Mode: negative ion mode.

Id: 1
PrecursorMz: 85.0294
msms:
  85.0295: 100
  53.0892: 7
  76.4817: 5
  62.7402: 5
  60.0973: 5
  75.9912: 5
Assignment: The ion is C4H5O2-. A better scan would help confirm this. Retention time: 10.7 min. Collision energy 40.

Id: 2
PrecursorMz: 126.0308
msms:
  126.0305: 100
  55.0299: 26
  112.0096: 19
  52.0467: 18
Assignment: Ion C4H4N3O2-, likely [M-H]- of C4H5N3O2; structure open. Retention time: 10.4 min. Collision energy 40.

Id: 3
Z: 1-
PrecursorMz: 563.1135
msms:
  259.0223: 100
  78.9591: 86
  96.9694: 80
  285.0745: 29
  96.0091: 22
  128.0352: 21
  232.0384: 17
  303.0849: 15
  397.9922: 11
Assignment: Fragments with one fitting formula: 128.0352 C5H6NO3-, 96.0091 C4H2NO2-. No confident formula. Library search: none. Retention time: 10.7 min. Collision energy 40.

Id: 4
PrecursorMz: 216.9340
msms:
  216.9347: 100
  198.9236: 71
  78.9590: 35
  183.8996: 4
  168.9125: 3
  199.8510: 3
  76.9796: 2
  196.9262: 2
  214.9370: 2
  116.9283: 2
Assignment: Likely inorganic or metal-containing ion. Confidence 0.80. Retention time: 10.9 min. Collision energy 40.

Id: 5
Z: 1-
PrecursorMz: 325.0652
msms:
  168.0279: 100  # C5H7NNaO4-
  325.0654: 58  # C11H14N2NaO8- precursor
  196.0236: 20
  100.0404: 14  # C4H6NO2-
  128.0357: 12  # C5H6NO3-
  183.0123: 10
  248.0189: 10  # C11H6NO6- (loss of H8NNaO2)
  178.0485: 8  # C7H9NNaO3-
  96.0090: 8  # C4H2NO2-
  174.0402: 6  # C6H8NO5-
Assignment: [M+Na-2H]- of C11H16N2O8; probably spaglumic acid, CC(=O)NC(CC(=O)O)C(=O)NC(CCC(=O)O)C(=O)O or a near isomer. Class: Carboxylic acids and derivatives. Another ion of the same compound would help confirm this. Confidence 0.83. Retention time: 10.8 min. Collision energy 40.

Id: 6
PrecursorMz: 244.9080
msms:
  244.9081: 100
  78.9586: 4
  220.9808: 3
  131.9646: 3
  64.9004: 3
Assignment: Ion formula probably C8Cl3N2O-. Retention time: 10.5 min. Collision energy 40.

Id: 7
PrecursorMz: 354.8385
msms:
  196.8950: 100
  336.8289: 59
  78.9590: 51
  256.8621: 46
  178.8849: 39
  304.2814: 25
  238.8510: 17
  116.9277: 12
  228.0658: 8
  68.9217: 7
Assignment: Likely inorganic or metal-containing ion. Confidence 0.80. Retention time: 10.4 min. Collision energy 40.

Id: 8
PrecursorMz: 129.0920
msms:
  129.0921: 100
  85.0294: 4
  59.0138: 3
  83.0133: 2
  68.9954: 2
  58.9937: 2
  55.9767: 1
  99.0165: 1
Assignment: Ion C7H13O2-, likely [M-H]- of C7H14O2; structure open. Retention time: 10.8 min. Collision energy 40.

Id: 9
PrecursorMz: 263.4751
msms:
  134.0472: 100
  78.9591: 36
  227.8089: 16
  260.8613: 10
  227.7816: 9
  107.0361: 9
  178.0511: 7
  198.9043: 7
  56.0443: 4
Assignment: No confident formula. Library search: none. Retention time: 10.5 min. Collision energy 40.

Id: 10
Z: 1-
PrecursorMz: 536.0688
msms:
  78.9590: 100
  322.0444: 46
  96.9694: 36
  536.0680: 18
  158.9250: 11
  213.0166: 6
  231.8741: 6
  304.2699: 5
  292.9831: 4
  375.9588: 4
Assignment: Candidate ion formulas, none certain: C14H24N3O15P2- (72% of fragment height). Top candidate: [M-H]- of C14H25N3O15P2. Assuming C14H24N3O15P2-: main product ions: 375.9588 C6H8N3O12P2-, 322.0444 C9H13N3O8P-, 292.9831 C5H11O10P2-, 213.0166 C5H10O7P-, 96.9694 H2O4P-, 78.9590 O3P-. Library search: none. Retention time: 10.6 min. Collision energy 40.

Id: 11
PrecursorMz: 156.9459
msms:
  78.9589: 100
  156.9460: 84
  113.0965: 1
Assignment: Likely inorganic or metal-containing ion. A better scan would help confirm this. Confidence 0.78. The spectrum may be mixed. Retention time: 10.6 min. Collision energy 40.

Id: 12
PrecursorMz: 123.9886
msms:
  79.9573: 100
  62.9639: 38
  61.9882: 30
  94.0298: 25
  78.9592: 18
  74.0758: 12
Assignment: Likely inorganic or metal-containing ion. Confidence 0.80. The spectrum may be mixed. Retention time: 10.5 min. Collision energy 40.

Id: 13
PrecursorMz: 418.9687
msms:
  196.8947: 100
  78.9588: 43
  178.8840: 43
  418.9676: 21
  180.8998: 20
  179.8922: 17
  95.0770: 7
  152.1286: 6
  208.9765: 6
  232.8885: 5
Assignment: Likely inorganic or metal-containing ion. Confidence 0.65. Retention time: 10.4 min. Collision energy 40.

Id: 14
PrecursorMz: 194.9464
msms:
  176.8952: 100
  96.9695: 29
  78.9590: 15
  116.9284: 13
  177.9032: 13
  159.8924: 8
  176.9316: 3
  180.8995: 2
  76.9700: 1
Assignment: Likely inorganic or metal-containing ion. Confidence 0.80. The spectrum may be mixed. Retention time: 10.6 min. Collision energy 40.

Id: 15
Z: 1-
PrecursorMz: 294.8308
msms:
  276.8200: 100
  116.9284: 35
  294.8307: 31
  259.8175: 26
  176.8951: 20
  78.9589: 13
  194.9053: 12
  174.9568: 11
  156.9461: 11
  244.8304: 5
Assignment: Likely inorganic or metal-containing ion. Confidence 0.80. Retention time: 10.7 min. Collision energy 40.

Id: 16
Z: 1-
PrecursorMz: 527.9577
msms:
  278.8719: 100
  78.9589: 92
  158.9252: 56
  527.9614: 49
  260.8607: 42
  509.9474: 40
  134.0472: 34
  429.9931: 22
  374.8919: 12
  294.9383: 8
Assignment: Likely inorganic or metal-containing ion. Confidence 0.80. Retention time: 10.5 min. Collision energy 40.

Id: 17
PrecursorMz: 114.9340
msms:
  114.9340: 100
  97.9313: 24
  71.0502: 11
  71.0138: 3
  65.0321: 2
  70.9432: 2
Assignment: No confident formula. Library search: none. The spectrum may be mixed. Retention time: 10.7 min. Collision energy 40.

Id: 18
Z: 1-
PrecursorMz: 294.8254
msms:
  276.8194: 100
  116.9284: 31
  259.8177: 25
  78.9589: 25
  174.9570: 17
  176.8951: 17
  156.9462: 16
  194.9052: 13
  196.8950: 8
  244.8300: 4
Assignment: Likely inorganic or metal-containing ion. Confidence 0.80. The spectrum may be mixed. Retention time: 10.4 min. Collision energy 40.

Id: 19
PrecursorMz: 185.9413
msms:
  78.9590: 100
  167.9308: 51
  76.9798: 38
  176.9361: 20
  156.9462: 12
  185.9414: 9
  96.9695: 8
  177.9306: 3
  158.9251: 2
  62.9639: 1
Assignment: Likely inorganic or metal-containing ion. Confidence 0.80. Retention time: 10.8 min. Collision energy 40.

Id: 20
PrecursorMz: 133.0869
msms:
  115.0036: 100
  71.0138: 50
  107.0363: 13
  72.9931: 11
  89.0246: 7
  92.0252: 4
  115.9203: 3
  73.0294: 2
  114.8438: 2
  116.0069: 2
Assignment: Ion formula probably C6H13O3-. Much of the strong signal is not assigned to this ion. The spectrum may be mixed. Retention time: 10.6 min. Collision energy 40.

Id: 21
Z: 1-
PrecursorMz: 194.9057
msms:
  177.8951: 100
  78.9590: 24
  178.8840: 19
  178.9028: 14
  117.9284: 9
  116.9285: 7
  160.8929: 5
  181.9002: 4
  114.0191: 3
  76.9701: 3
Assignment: Likely inorganic or metal-containing ion. Confidence 0.80. Retention time: 10.7 min. Collision energy 40.

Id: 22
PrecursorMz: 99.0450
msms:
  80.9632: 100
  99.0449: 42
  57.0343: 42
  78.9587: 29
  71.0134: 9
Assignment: Ion C5H7O2-, likely [M-H]- of C5H8O2; structure open. The spectrum may be mixed. Retention time: 10.6 min. Collision energy 40.

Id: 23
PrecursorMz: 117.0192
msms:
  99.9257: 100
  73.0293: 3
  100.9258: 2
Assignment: The ion is C4H5O4-. The spectrum may be mixed. Retention time: 10.7 min. Collision energy 40.

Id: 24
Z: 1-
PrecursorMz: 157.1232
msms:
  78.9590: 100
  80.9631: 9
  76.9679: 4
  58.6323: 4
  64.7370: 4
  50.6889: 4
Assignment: The ion is C9H17O2-. Much of the strong signal is not assigned to this ion. The spectrum may be mixed. Retention time: 10.7 min. Collision energy 40.

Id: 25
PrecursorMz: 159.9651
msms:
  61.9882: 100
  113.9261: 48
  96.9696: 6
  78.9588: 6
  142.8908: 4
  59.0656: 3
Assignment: Reads as salt cluster ion (H3NO7P-). Confidence 0.97. Retention time: 10.7 min. Collision energy 40.

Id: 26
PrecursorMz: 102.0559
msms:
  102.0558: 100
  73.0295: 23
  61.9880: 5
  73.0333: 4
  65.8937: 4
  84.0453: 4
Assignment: Mass differences fit H2O to 84.0453. Candidate ion formulas, none certain: C4H8NO2- (52% of fragment height). Assuming C4H8NO2-: peaks explained: 84.0453 C4H6NO-, 73.0295 C3H5O2-. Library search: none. Retention time: 10.7 min. Collision energy 40.

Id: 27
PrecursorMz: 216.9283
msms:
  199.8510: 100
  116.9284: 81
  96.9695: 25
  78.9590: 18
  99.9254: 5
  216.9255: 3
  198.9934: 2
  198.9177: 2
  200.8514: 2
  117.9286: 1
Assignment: Likely inorganic or metal-containing ion. Confidence 0.80. The spectrum may be mixed. Retention time: 10.5 min. Collision energy 40.

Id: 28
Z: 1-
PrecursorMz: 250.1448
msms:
  250.1450: 100  # C14H20NO3- precursor
  178.0511: 10  # C9H8NO3- (loss of C5H12)
  179.0580: 5  # C9H9NO3-•
  231.8741: 4
  78.9589: 4
  234.1130: 3  # C13H16NO3- (loss of CH4)
  218.1185: 3  # C13H16NO2- (loss of CH4O)
  216.8522: 2
  126.1670: 2
Assignment: Ion C14H20NO3-, likely [M-H]- of C14H21NO3; structure open. A better scan would help confirm this. Confidence 0.88. Retention time: 10.8 min. Collision energy 40.

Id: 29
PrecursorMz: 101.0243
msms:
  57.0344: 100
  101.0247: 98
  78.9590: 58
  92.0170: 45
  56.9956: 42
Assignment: The ion is C4H5O3-. The spectrum may be mixed. Retention time: 10.7 min. Collision energy 40.

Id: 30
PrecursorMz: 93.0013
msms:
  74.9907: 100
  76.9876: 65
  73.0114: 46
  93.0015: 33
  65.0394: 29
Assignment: Ion formula probably C2H5O2S-. Another ion of the same compound would help confirm this. The spectrum may be mixed. Retention time: 10.8 min. Collision energy 40.

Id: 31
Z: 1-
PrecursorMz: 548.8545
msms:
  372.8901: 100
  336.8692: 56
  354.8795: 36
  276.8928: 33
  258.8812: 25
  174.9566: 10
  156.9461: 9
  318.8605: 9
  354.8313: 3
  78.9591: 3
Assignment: Likely inorganic or metal-containing ion. Confidence 0.80. Retention time: 10.8 min. Collision energy 40.

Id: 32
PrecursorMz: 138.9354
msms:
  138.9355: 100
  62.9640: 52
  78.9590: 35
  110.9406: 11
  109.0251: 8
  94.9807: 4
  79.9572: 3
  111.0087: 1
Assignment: Likely inorganic or metal-containing ion. Confidence 0.80. Retention time: 10.9 min. Collision energy 40.

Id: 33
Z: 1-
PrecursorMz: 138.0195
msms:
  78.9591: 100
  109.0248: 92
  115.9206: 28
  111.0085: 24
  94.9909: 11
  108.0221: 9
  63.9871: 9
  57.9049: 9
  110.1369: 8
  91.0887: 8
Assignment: The ion is C6H4NO3-. Another ion of the same compound would help confirm this. Much of the strong signal is not assigned to this ion. Retention time: 10.4 min. Collision energy 40.

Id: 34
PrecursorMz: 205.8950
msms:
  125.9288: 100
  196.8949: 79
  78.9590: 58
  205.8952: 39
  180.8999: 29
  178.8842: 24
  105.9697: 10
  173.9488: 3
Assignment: Likely inorganic or metal-containing ion. Confidence 0.80. Retention time: 10.8 min. Collision energy 40.

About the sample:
Acquired on: Thermo Q Exactive HF-X Orbitrap
Preparation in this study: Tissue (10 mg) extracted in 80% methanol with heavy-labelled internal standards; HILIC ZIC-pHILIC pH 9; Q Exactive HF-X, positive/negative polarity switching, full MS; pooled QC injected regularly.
This injection: run type: pooled QC; method: data-dependent MS/MS, negative mode; chromatography: HILIC; SeQuant ZIC- pHILIC (150 x 2.1mm,5um); material: Brain
Project: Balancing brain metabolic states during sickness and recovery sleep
